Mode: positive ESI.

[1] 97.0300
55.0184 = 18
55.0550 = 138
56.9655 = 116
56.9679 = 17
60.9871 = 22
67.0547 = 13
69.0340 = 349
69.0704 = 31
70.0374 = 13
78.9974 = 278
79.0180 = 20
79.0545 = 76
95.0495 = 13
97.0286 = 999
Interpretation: Likely formula C5H4O2 ([M+H]+, ion C5H5O2+). RT = 253 s

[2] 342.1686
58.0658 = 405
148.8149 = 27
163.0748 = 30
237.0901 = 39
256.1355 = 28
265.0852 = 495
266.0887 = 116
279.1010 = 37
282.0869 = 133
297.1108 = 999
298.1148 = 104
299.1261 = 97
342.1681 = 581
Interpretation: Composition C20H24NO4+; not identified further. Class: Aporphines. RT = 259 s.
Structure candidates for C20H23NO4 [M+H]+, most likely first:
- Magnoflorine, COc1cc2c3c(c1[O-])-c1c(ccc(OC)c1O)CC3[N+](C)(C)CC2 30%
- not listed 70%
Peaks:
- 58.0658 C3H8N+
- 265.0852 C17H13O3+
- 297.1108 C18H17O4+
- 342.1681 C20H24NO4+ precursor

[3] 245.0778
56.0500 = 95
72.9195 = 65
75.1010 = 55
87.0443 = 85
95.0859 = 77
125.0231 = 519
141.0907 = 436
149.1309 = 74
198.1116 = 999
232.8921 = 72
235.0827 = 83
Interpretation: Best ion formula, uncertain: C12H14NaO4+. Some main peaks are unassigned, so the spectrum may be mixed. RT = 276 s

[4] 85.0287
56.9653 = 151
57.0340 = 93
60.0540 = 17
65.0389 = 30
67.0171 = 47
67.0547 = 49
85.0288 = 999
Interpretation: Precursor loses CO to 57.0340. Fragments with one fitting formula: 57.0340 C3H5O+. No confident formula. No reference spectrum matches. RT = 417 s

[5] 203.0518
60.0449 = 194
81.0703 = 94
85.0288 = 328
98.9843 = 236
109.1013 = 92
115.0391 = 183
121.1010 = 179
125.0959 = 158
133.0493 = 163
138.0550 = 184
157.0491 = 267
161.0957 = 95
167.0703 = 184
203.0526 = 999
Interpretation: Best ion formula, uncertain: C6H12NaO6+. RT = 225 s

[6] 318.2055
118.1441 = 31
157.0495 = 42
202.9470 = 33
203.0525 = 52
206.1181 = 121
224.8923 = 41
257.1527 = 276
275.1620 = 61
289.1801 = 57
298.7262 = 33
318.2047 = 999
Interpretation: Formula candidates: C19H28NO3+ (44% of fragment height). If right, neutral C19H27NO3, [M+H]+. Assuming C19H28NO3+: fragment formulas: 289.1801 C18H25O3+, 257.1527 C17H21O2+, 206.1181 C12H16NO2+. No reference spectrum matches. RT = 264 s

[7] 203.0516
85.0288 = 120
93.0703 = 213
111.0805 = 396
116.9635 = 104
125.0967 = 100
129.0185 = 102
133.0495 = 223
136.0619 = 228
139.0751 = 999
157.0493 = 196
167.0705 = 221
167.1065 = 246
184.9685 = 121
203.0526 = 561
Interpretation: Best ion formula, uncertain: C6H12NaO6+. This spectrum alone may not be enough to confirm it. Some main peaks are unassigned, so the spectrum may be mixed. RT = 341 s

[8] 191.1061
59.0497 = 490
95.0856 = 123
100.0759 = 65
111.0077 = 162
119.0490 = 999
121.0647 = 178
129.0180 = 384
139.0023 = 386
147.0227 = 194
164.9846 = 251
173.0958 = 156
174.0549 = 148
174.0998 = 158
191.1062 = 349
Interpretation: Likely formula C12H14O2 ([M+H]+, ion C12H15O2+). RT = 423 s.
Peaks:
- 59.0497 C3H7O+
- 95.0856 C7H11+
- 119.0490 C8H7O+
- 121.0647 C8H9O+
- 173.0958 C12H13O+
- 191.1062 C12H15O2+ precursor

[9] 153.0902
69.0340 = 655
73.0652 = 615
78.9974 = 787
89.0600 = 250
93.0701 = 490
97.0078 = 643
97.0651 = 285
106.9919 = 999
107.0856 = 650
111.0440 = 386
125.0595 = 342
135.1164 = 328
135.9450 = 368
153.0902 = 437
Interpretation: Composition C9H13O2+; not identified further. RT = 277 s.
Peaks:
- 69.0340 C4H5O+
- 73.0652 C4H9O+
- 93.0701 C7H9+
- 97.0651 C6H9O+
- 107.0856 C8H11+
- 111.0440 C6H7O2+
- 125.0595 C7H9O2+
- 153.0902 C9H13O2+ precursor

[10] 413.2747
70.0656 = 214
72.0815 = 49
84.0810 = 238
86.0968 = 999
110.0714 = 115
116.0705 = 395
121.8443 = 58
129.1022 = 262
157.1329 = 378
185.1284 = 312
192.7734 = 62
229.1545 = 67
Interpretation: [M+H]+ of C20H36N4O5; a weak lead is CCC(C)C(N)C(=O)NC(CC(C)C)C(=O)NC(C)C(=O)N1CCCC1C(=O)O or something close to it. RT = 431 s.
Peaks:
- 70.0656 C4H8N+
- 72.0815 C4H10N+
- 84.0810 C5H10N+
- 86.0968 C5H12N+
- 110.0714 C5H8N3+
- 116.0705 C5H10NO2+
- 129.1022 C6H13N2O+
- 157.1329 C8H17N2O+
- 185.1284 C9H17N2O2+
- 229.1545 C11H21N2O3+

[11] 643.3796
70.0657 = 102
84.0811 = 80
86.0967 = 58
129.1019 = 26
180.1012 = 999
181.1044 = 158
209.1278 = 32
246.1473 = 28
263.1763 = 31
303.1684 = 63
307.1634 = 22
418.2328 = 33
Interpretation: Fragments with one fitting formula: 86.0967 C5H12N+, 84.0811 C5H10N+, 70.0657 C4H8N+. No confident formula. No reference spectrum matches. RT = 428 s

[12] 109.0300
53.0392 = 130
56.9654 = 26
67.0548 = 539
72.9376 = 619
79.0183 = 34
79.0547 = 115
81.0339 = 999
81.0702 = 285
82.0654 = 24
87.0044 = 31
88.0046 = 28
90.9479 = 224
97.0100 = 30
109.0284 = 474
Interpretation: Likely formula C6H4O2 ([M+H]+, ion C6H5O2+). RT = 194 s

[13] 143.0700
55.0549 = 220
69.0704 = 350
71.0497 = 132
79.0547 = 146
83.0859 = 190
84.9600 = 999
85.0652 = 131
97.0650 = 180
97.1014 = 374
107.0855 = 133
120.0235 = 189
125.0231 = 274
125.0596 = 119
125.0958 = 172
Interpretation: Likely formula C7H10O3 ([M+H]+, ion C7H11O3+). Some main peaks are unassigned, so the spectrum may be mixed. RT = 400 s

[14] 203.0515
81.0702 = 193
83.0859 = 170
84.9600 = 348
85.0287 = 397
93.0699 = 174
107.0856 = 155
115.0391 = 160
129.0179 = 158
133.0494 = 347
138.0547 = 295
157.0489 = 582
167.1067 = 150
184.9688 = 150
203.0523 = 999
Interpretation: Best ion formula, uncertain: C6H12NaO6+. This spectrum alone may not be enough to confirm it. RT = 282 s

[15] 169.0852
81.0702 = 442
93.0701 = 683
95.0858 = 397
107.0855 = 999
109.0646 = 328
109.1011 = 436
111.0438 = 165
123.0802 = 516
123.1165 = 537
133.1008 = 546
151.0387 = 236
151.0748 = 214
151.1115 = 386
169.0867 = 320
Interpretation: Likely formula C9H12O3 ([M+H]+, ion C9H13O3+). RT = 286 s.
Peaks:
- 81.0702 C6H9+
- 93.0701 C7H9+
- 95.0858 C7H11+
- 107.0855 C8H11+
- 109.0646 C7H9O+
- 111.0438 C6H7O2+
- 123.0802 C8H11O+
- 151.0748 C9H11O2+
- 169.0867 C9H13O3+ precursor

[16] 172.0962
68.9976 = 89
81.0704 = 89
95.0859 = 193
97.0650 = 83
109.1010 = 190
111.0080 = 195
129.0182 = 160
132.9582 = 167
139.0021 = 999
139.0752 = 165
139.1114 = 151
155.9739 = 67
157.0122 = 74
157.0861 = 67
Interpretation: Best ion formula, uncertain: C8H14NO3+. Some main peaks are unassigned, so the spectrum may be mixed. RT = 234 s

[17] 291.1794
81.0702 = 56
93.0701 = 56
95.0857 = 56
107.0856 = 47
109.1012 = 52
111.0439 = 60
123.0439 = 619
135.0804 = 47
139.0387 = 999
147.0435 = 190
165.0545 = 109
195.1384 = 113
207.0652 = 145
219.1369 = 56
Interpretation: Fragments with one fitting formula: 109.1012 C8H13+, 95.0857 C7H11+, 93.0701 C7H9+, 81.0702 C6H9+. No confident formula. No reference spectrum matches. RT = 433 s

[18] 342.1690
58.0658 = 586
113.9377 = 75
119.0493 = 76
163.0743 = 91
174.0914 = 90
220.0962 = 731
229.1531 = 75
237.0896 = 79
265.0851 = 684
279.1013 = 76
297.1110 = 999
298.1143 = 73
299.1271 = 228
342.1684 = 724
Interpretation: Composition C20H24NO4+; not identified further. Class: Aporphines. RT = 379 s.
Structure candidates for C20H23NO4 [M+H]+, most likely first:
- Magnoflorine, COc1cc2c3c(c1[O-])-c1c(ccc(OC)c1O)CC3[N+](C)(C)CC2 30%
- not listed 70%
Peaks:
- 58.0658 C3H8N+
- 119.0493 C8H7O+
- 163.0743 C10H11O2+
- 174.0914 C11H12NO+
- 220.0962 C12H14NO3+
- 265.0851 C17H13O3+
- 279.1013 C18H15O3+
- 297.1110 C18H17O4+
- 299.1271 C18H19O4+
- 342.1684 C20H24NO4+ precursor

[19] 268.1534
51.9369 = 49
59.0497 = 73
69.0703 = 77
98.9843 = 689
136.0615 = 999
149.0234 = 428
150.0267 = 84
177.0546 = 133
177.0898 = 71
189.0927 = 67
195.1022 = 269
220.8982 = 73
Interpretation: Best ion formula, uncertain: C14H22NO4+. This scan alone may not settle the call. RT = 360 s

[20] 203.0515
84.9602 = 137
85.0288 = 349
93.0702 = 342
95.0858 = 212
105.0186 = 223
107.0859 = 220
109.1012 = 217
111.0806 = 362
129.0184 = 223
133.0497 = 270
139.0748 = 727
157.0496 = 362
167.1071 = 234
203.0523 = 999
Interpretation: Fragments with one fitting formula: 105.0186 C3H5O4+. No confident formula. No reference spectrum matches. RT = 379 s

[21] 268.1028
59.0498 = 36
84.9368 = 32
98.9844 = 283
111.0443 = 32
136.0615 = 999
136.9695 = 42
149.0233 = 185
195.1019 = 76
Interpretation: [M+H]+ of C10H13N5O4; a weak lead is Adenosine, Nc1ncnc2c1ncn2C1OC(CO)C(O)C1O or something close to it. RT = 220 s.
Structure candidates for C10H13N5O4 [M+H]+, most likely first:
- Adenosine, Nc1ncnc2c1ncn2C1OC(CO)C(O)C1O 30%
- not listed 70%
Peaks:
- 136.0615 C5H6N5+

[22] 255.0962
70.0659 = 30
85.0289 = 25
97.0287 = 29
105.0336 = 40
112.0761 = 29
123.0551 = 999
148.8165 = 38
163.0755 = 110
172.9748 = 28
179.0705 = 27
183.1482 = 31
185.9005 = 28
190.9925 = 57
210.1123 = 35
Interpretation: Likely Nicotinamide riboside, NC(=O)c1ccc[n+](C2OC(CO)C(O)C2O)c1 (C11H15N2O5, [M]+). RT = 196 s.
Structure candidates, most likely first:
- Nicotinamide riboside, NC(=O)c1ccc[n+](C2OC(CO)C(O)C2O)c1 as [M]+ 82%
- O=C(NC1OC(CO)C(O)C1O)c1ccccn1 as [M+H]+ 3%
- O=C(NC1OC(CO)C(O)C1O)c1ccncc1 as [M+H]+ 3%
- not listed 12%
Peaks:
- 123.0551 C6H7N2O+
- 163.0755 C10H11O2+

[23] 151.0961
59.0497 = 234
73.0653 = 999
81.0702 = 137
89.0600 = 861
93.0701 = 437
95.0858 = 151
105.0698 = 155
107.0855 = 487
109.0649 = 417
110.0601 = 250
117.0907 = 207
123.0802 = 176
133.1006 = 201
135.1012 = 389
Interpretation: Likely formula C6H14O4 ([M+H]+, ion C6H15O4+). RT = 220 s

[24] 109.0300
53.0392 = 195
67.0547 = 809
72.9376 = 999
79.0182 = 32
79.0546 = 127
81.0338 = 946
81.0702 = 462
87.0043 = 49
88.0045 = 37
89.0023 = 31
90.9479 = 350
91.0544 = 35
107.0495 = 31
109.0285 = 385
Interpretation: Likely formula C6H4O2 ([M+H]+, ion C6H5O2+). RT = 274 s

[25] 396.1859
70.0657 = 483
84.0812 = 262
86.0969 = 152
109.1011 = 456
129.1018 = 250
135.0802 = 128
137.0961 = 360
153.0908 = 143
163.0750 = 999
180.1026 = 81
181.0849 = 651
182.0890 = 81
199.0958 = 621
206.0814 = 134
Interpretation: Fragments with one fitting formula: 137.0961 C9H13O+, 109.1011 C8H13+, 86.0969 C5H12N+, 84.0812 C5H10N+, 70.0657 C4H8N+. No confident formula. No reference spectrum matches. RT = 424 s

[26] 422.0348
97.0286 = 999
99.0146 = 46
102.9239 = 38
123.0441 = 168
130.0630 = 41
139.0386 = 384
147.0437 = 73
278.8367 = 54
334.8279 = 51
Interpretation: [M+NH4]+ of C9H14N2O12P2; best candidate, uncertain: Uridine 5'-diphosphate, O=c1ccn(C2OC(COP(=O)(O)OP(=O)(O)O)C(O)C2O)c(=O)[nH]1. RT = 290 s.
Peaks:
- 97.0286 C5H5O2+
- 123.0441 C7H7O2+
- 139.0386 C7H7O3+

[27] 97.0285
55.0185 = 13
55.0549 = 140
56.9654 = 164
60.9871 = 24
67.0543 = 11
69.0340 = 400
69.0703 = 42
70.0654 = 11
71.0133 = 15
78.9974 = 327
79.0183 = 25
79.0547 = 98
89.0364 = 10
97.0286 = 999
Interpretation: Best ion formula, uncertain: C5H5O2+. RT = 280 s

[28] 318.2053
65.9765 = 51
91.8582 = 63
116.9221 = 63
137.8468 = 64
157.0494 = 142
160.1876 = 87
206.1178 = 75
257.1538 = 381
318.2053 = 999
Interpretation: Composition C19H28NO3+; not identified further. RT = 330 s

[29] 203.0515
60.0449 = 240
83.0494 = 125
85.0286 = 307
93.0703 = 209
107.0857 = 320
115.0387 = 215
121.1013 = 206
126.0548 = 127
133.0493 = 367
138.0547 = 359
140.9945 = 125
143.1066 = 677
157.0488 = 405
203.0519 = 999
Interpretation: Best ion formula, uncertain: C6H12NaO6+. This spectrum alone may not be enough to confirm it. RT = 249 s

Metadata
Organisms in the study include: Bacteria, Fungi
MS platform: Q Exactive Plus
Material: building material coupon swab
Setting: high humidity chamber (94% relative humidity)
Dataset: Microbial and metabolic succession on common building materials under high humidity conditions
